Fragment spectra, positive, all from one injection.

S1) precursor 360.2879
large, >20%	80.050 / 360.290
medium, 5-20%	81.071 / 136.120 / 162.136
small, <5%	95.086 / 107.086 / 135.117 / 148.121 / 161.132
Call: Low-mass fragments fit 161.132 C12H17+, 135.117 C10H15+, 107.086 C8H11+. No formula scored well. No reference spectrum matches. It comes off at 5.3 min.

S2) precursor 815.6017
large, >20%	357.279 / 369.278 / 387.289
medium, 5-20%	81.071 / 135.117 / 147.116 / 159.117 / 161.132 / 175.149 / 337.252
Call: Low-mass fragments fit 161.132 C12H17+, 159.117 C12H15+, 135.117 C10H15+. No formula scored well. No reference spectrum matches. It comes off at 5.4 min.

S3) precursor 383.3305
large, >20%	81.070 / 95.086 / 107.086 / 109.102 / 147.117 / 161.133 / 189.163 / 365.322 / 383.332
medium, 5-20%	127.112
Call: Ion formula C27H43O+; adduct and structure open. Likely class: Steroids and steroid derivatives. It comes off at 6.0 min.
Peak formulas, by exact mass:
  81.070 = C6H9+
  95.086 = C7H11+
  107.086 = C8H11+
  109.102 = C8H13+
  127.112 = C8H15O+
  147.117 = C11H15+
  161.133 = C12H17+
  189.163 = C14H21+
  383.332 = C27H43O+ precursor
Possible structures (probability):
  CC(C)C(=O)CCC(C)C1CCC2C3=CC=C4CCCCC4(C)C3CCC21C as [M+H]+ 0.08
  24-oxocholesterol (LMST01010133), CC(C)C(=O)CCC(C)C1CCC2C3CC=C4CC(O)CCC4(C)C3CCC12C as [M+H-H2O]+ 0.03
  other 0.89

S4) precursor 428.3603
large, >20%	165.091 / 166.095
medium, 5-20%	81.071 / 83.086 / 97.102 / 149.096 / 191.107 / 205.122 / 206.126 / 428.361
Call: Best ion formula, uncertain: C29H47O2+. Likely class: Prenol lipids. The selected precursor is its M+1 isotope peak. It comes off at 7.5 min.

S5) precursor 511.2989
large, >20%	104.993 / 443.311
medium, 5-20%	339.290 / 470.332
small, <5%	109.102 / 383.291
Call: Candidate ion formulas, none certain: C24H44N2NaO8+ 0.09. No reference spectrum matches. It comes off at 8.8 min.

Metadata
Sample origin: Mus musculus
Acquired on: Q Exactive
Treatment: normal diet (control)
Diet phase: returned to normal diet
Material: feces
Extract: methanol-water (4:1)
Health: healthy
Method: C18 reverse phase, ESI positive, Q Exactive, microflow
Time: day 82
Title: 09182020 Mouse diet study microflow
MassIVE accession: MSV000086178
